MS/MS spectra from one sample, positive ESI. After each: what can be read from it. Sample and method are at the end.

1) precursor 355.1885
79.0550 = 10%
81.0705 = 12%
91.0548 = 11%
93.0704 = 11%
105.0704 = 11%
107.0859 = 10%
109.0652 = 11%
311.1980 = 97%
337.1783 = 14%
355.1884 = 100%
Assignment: Tentative composition C20H28NaO4+. Another ion of the same compound would help confirm this. Confidence 0.89. RT 555 s.
Assigned peaks: m/z 79.0550 C6H7+; m/z 81.0705 C6H9+; m/z 91.0548 C7H7+; m/z 93.0704 C7H9+; m/z 105.0704 C8H9+; m/z 107.0859 C8H11+; m/z 109.0652 C7H9O+; m/z 311.1980 C19H28NaO2+ (loss of CO2); m/z 337.1783 C20H26NaO3+ (loss of H2O); m/z 355.1884 C20H28NaO4+ (precursor)

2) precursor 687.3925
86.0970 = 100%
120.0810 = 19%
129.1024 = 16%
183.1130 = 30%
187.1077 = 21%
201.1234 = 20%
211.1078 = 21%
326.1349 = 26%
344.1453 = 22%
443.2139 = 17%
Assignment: By mass alone: 86.0970 C5H12N+. Formula: undetermined. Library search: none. RT 321 s.

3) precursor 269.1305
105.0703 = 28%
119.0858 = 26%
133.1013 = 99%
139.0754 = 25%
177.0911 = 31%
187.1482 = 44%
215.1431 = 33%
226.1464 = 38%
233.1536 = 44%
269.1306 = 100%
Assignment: Mass differences fit HCl to 233.1536. By mass alone: 133.1013 C10H13+, 119.0858 C9H11+, 105.0703 C8H9+. Tentative formulas, best first: C15H22ClO2+ 0.22. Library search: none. RT 396 s.

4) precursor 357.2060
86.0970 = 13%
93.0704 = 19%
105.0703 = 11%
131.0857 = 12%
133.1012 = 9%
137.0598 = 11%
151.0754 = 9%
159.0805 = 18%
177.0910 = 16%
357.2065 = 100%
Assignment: By mass alone: 133.1012 C10H13+, 131.0857 C10H11+, 105.0703 C8H9+, 93.0704 C7H9+, 86.0970 C5H12N+. Formula: undetermined. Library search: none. RT 359 s.

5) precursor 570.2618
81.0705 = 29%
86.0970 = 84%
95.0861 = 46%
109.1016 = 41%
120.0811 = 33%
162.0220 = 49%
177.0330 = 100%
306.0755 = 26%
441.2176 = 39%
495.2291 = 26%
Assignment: By mass alone: 109.1016 C8H13+, 95.0861 C7H11+, 86.0970 C5H12N+, 81.0705 C6H9+. Formula: undetermined. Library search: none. RT 386 s.

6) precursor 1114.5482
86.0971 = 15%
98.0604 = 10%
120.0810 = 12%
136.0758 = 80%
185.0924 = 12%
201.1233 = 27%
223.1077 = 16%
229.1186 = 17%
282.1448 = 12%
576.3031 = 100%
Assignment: By mass alone: 136.0758 C8H10NO+, 98.0604 C5H8NO+, 86.0971 C5H12N+. Formula: undetermined. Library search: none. RT 371 s.

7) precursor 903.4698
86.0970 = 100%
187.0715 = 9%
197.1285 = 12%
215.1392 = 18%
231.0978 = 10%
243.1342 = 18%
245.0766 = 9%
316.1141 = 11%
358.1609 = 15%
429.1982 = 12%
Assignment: By mass alone: 86.0970 C5H12N+. Formula: undetermined. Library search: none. RT 309 s.

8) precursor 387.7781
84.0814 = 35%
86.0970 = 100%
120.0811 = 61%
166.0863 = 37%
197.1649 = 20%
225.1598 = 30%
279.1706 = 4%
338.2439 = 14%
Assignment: By mass alone: 86.0970 C5H12N+, 84.0814 C5H10N+. Formula: undetermined. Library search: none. RT 357 s.

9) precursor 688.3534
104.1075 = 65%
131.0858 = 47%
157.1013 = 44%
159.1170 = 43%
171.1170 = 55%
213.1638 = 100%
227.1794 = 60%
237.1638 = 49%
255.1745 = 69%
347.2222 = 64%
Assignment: Tentative formulas, best first: C33H54NO14+ 0.76. Assuming C33H54NO14+: fragment formulas: 347.2222 C21H31O4+, 255.1745 C18H23O+, 237.1638 C18H21+, 227.1794 C17H23+, 213.1638 C16H21+, 171.1170 C13H15+, 159.1170 C12H15+, 157.1013 C12H13+, 131.0858 C10H11+. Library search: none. RT 562 s.

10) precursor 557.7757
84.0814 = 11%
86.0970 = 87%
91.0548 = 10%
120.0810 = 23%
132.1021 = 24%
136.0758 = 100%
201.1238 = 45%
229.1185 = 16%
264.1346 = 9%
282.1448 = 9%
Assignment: By mass alone: 136.0758 C8H10NO+, 132.1021 C6H14NO2+, 91.0548 C7H7+, 86.0970 C5H12N+, 84.0814 C5H10N+. Formula: undetermined. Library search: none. RT 371 s.

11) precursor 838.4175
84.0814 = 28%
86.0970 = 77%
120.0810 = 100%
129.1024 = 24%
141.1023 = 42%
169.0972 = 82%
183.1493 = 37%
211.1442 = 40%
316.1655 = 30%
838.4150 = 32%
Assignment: C41H57N8O11+; most likely C41H56N8O11 as [M+H]+. No structure assigned. The selected precursor is its M+1 isotope peak. Confidence 0.84. RT 324 s.

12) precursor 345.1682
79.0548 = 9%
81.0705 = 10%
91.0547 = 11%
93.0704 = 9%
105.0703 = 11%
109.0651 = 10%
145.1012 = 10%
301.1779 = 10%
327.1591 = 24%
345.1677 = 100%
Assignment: Mass differences fit H2O to 327.1591, CO2 to 301.1779. Tentative formulas, best first: C20H25O5+ 0.87. Assuming C20H25O5+: fragment formulas: 327.1591 C20H23O4+, 145.1012 C11H13+, 109.0651 C7H9O+, 105.0703 C8H9+, 93.0704 C7H9+, 91.0547 C7H7+, 81.0705 C6H9+, 79.0548 C6H7+. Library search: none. RT 477 s.

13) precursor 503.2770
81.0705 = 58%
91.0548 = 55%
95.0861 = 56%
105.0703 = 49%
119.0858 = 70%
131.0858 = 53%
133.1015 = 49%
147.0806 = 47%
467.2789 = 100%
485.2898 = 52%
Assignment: By mass alone: 133.1015 C10H13+, 131.0858 C10H11+, 119.0858 C9H11+, 105.0703 C8H9+, 95.0861 C7H11+, 91.0548 C7H7+, 81.0705 C6H9+. Formula: undetermined. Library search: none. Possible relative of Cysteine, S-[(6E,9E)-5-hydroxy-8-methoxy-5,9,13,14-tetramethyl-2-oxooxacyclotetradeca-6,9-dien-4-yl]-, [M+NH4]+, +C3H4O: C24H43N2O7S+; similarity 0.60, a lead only. RT 448 s.

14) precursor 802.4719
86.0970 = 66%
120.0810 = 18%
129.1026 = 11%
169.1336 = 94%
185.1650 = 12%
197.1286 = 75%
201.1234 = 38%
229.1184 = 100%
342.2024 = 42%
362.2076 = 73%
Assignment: By mass alone: 169.1336 C9H17N2O+, 86.0970 C5H12N+. Formula: undetermined. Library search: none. RT 377 s.

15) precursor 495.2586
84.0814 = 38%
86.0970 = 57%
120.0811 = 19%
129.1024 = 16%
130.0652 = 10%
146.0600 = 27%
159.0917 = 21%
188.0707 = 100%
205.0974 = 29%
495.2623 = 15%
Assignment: Tentative composition C27H35N4O5+. This scan alone may not settle the call. Confidence 0.68. RT 353 s.
Assigned peaks: m/z 84.0814 C5H10N+; m/z 86.0970 C5H12N+; m/z 130.0652 C9H8N+; m/z 146.0600 C9H8NO+; m/z 159.0917 C10H11N2+; m/z 188.0707 C11H10NO2+; m/z 205.0974 C11H13N2O2+; m/z 495.2623 C27H35N4O5+ (precursor)
Possible structures for C27H34N4O5 [M+H]+ (probability): COC(=O)C(Cc1ccccc1)NC(=O)C(Cc1ccccc1)NC(=O)C(C)NC(=O)C1CCCN1 (in silico), p=10%; none of these, p=90%

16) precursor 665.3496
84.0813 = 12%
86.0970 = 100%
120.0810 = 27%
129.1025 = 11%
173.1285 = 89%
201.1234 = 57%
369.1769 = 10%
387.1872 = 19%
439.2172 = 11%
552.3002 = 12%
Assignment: C31H49N6O10+; most likely C31H48N6O10 as [M+H]+. No structure assigned. Confidence 0.82. RT 357 s.
Assigned peaks: m/z 84.0813 C5H10N+; m/z 86.0970 C5H12N+; m/z 173.1285 C8H17N2O2+; m/z 201.1234 C9H17N2O3+; m/z 387.1872 C16H27N4O7+
Possible structures for C31H48N6O10 [M+H]+ (probability): CC(C)CC(NC(=O)C(CCC(=O)O)NC(=O)CNC(=O)C(NC(=O)C(N)C(C)O)C(C)C)C(=O)NC(Cc1ccccc1)C(=O)O (in silico), p=8%; CC(C)CC(NC(=O)C(Cc1ccccc1)NC(=O)C(C)NC(=O)C(NC(=O)C(N)C(C)C)C(C)O)C(=O)NC(CC(=O)O)C(=O)O, p=5%; CC(C)CC(NC(=O)C(N)CO)C(=O)NCC(=O)NC(CCC(=O)O)C(=O)NC(CC(C)C)C(=O)NC(Cc1ccccc1)C(=O)O (in silico), p=4%; none of these, p=83%

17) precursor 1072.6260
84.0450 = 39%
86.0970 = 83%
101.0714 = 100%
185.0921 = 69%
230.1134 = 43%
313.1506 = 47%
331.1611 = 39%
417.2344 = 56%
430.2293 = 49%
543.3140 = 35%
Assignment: By mass alone: 101.0714 C4H9N2O+, 86.0970 C5H12N+, 84.0450 C4H6NO+. Formula: undetermined. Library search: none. RT 319 s.

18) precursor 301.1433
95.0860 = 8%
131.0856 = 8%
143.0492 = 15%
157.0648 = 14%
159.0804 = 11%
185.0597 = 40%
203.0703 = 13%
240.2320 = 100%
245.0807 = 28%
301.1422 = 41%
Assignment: The ion is C18H21O4+. Confidence 0.99. RT 522 s.
Assigned peaks: m/z 95.0860 C7H11+; m/z 131.0856 C10H11+; m/z 143.0492 C10H7O+; m/z 157.0648 C11H9O+; m/z 159.0804 C11H11O+; m/z 185.0597 C12H9O2+; m/z 203.0703 C12H11O3+ (loss of C6H10O); m/z 245.0807 C14H13O4+ (loss of C4H8); m/z 301.1422 C18H21O4+ (precursor)

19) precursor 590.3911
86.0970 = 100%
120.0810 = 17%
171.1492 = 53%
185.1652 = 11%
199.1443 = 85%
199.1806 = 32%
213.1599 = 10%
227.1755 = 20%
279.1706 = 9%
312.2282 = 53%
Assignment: C31H52N5O6+; most likely C31H51N5O6 as [M+H]+. No structure assigned. Confidence 0.80. RT 380 s.
Assigned peaks: m/z 86.0970 C5H12N+; m/z 171.1492 C9H19N2O+; m/z 185.1652 C10H21N2O+; m/z 199.1443 C10H19N2O2+; m/z 199.1806 C11H23N2O+; m/z 213.1599 C11H21N2O2+; m/z 227.1755 C12H23N2O2+; m/z 279.1706 C15H23N2O3+; m/z 312.2282 C16H30N3O3+

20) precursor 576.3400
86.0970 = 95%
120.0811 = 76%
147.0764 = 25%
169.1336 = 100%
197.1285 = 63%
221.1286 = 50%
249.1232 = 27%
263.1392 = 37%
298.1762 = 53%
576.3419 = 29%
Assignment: Tentative composition C29H46N5O7+. This spectrum alone may not be enough to confirm it. Confidence 0.64. RT 323 s.
Assigned peaks: m/z 86.0970 C5H12N+; m/z 147.0764 C5H11N2O3+; m/z 169.1336 C9H17N2O+; m/z 197.1285 C10H17N2O2+; m/z 221.1286 C12H17N2O2+; m/z 249.1232 C13H17N2O3+; m/z 263.1392 C14H19N2O3+; m/z 298.1762 C14H24N3O4+; m/z 576.3419 C29H46N5O7+ (precursor)

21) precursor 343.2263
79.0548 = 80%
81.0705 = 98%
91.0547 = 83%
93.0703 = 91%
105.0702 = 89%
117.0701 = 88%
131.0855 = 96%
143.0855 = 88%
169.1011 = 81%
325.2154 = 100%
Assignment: The ion is C22H31O3+. Confidence 1.00. RT 495 s.
Assigned peaks: m/z 79.0548 C6H7+; m/z 81.0705 C6H9+; m/z 91.0547 C7H7+; m/z 93.0703 C7H9+; m/z 105.0702 C8H9+; m/z 117.0701 C9H9+; m/z 131.0855 C10H11+; m/z 143.0855 C11H11+; m/z 169.1011 C13H13+
Possible structures for C22H32O4 [M+H-H2O]+ (probability): Iloprost, CC#CCC(C)C(O)C=CC1C(O)CC2CC(=CCCCC(=O)O)CC21, p=9%; none of these, p=91%

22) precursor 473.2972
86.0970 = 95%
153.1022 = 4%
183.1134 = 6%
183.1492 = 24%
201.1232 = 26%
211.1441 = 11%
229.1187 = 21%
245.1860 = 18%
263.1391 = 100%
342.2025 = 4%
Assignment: C22H41N4O7+; most likely C22H40N4O7 as [M+H]+. No structure assigned. Confidence 0.95. RT 312 s.
Assigned peaks: m/z 86.0970 C5H12N+; m/z 153.1022 C8H13N2O+; m/z 183.1134 C9H15N2O2+; m/z 183.1492 C10H19N2O+; m/z 201.1232 C9H17N2O3+; m/z 211.1441 C11H19N2O2+; m/z 229.1187 C10H17N2O4+; m/z 245.1860 C12H25N2O3+; m/z 342.2025 C16H28N3O5+

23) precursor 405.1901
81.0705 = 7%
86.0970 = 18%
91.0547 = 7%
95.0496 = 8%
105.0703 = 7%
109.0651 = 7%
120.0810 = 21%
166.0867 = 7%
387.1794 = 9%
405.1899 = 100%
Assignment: Mass differences fit H2O to 387.1794. By mass alone: 166.0867 C9H12NO2+, 109.0651 C7H9O+, 105.0703 C8H9+, 95.0496 C6H7O+, 91.0547 C7H7+, 86.0970 C5H12N+, 81.0705 C6H9+. Formula: undetermined. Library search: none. RT 377 s.

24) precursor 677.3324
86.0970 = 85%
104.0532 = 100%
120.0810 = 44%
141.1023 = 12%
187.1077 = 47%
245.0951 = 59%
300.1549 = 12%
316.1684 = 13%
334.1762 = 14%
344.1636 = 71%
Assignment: By mass alone: 141.1023 C7H13N2O+, 86.0970 C5H12N+. Formula: undetermined. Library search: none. RT 362 s.

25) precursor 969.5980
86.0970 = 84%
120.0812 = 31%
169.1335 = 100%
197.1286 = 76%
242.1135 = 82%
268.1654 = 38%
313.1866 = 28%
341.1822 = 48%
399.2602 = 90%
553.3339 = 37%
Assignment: By mass alone: 169.1335 C9H17N2O+, 86.0970 C5H12N+. Formula: undetermined. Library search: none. RT 360 s.

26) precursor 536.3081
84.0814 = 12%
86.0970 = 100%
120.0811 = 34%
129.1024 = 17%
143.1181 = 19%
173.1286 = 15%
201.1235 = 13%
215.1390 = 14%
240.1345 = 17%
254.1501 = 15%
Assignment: Tentative composition C26H42N5O7+. This spectrum alone may not be enough to confirm it. Confidence 0.79. RT 307 s.
Assigned peaks: m/z 84.0814 C5H10N+; m/z 86.0970 C5H12N+; m/z 143.1181 C7H15N2O+; m/z 173.1286 C8H17N2O2+; m/z 201.1235 C9H17N2O3+; m/z 215.1390 C10H19N2O3+; m/z 240.1345 C11H18N3O3+; m/z 254.1501 C12H20N3O3+
Possible structures for C26H41N5O7 [M+H]+ (probability): CCC(C)C(N)C(=O)NC(CCC(=O)O)C(=O)NC(CCCCN)C(=O)NC(Cc1ccccc1)C(=O)O (in silico), p=14%; none of these, p=86%

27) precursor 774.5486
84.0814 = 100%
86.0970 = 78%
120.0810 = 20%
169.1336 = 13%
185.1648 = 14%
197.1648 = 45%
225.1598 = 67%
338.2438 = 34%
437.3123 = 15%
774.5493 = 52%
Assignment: By mass alone: 169.1336 C9H17N2O+, 86.0970 C5H12N+, 84.0814 C5H10N+. Formula: undetermined. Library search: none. RT 357 s.

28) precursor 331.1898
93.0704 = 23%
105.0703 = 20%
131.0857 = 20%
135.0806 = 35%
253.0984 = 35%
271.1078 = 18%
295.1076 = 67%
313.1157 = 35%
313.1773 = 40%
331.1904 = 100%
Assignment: The ion is C20H27O4+. Confidence 1.00. RT 429 s.
Assigned peaks: m/z 93.0704 C7H9+; m/z 105.0703 C8H9+; m/z 131.0857 C10H11+; m/z 135.0806 C9H11O+; m/z 331.1904 C20H27O4+ (precursor)

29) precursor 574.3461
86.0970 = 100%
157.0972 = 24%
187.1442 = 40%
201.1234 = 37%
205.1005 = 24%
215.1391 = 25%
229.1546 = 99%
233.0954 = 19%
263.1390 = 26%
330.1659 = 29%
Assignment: By mass alone: 157.0972 C7H13N2O2+, 86.0970 C5H12N+. Formula: undetermined. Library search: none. RT 320 s.

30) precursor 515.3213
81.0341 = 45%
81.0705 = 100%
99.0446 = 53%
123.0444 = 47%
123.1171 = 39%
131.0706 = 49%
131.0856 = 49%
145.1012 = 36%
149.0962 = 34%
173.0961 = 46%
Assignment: By mass alone: 149.0962 C10H13O+, 145.1012 C11H13+, 131.0856 C10H11+, 131.0706 C6H11O3+, 123.1171 C9H15+, 123.0444 C7H7O2+, 99.0446 C5H7O2+, 81.0705 C6H9+, 81.0341 C5H5O+. Formula: undetermined. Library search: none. RT 450 s.

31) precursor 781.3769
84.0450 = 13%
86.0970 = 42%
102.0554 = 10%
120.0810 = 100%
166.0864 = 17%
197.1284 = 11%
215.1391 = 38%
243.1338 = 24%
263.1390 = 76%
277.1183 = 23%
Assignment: C39H53N6O11+; most likely C39H52N6O11 as [M+H]+. No structure assigned. Confidence 0.80. RT 360 s.
Assigned peaks: m/z 84.0450 C4H6NO+; m/z 86.0970 C5H12N+; m/z 102.0554 C4H8NO2+; m/z 166.0864 C9H12NO2+; m/z 197.1284 C10H17N2O2+; m/z 215.1391 C10H19N2O3+; m/z 243.1338 C11H19N2O4+; m/z 263.1390 C14H19N2O3+; m/z 277.1183 C14H17N2O4+
Possible structures for C39H52N6O11 [M+H]+ (probability): CCC(C)C1NC(=O)C(CC(=O)O)N(C)C(=O)C(Cc2ccccc2)NC(=O)C(CC(C)C)NC(=O)C(Cc2ccc(O)cc2)NC(=O)C(CC(=O)O)NC1=O (in silico), p=11%; none of these, p=89%

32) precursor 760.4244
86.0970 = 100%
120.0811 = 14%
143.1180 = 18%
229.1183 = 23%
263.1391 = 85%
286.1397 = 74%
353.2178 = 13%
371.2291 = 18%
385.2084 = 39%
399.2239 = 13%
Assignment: By mass alone: 143.1180 C7H15N2O+, 86.0970 C5H12N+. Formula: undetermined. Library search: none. RT 354 s.

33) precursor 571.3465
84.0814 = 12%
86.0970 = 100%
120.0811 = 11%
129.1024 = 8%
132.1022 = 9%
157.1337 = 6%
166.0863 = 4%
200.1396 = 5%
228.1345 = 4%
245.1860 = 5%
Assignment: By mass alone: 157.1337 C8H17N2O+, 132.1022 C6H14NO2+, 86.0970 C5H12N+, 84.0814 C5H10N+. Formula: undetermined. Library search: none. RT 348 s.

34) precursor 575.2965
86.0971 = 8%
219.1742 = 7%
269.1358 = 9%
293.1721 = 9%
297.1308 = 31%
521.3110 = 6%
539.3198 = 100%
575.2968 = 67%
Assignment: Mass differences fit HCl to 539.3198. By mass alone: 86.0971 C5H12N+. Formula: undetermined. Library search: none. RT 451 s.

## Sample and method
Source given for the study: Lingulodinium
Acquired on: Q Exactive
Study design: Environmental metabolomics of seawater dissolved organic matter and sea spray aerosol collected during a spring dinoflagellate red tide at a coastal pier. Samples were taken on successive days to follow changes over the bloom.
Sample: setting: coastal pier, red tide bloom; material: seawater dissolved organic matter (PPL extracted); method: positive mode
Data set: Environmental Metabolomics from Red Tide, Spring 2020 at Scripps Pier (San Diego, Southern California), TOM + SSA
Tags: DOM, TOM, Environmental Metabolomics, Sea Spray Aerosols, Red Tide, Dinoflagelate
Repository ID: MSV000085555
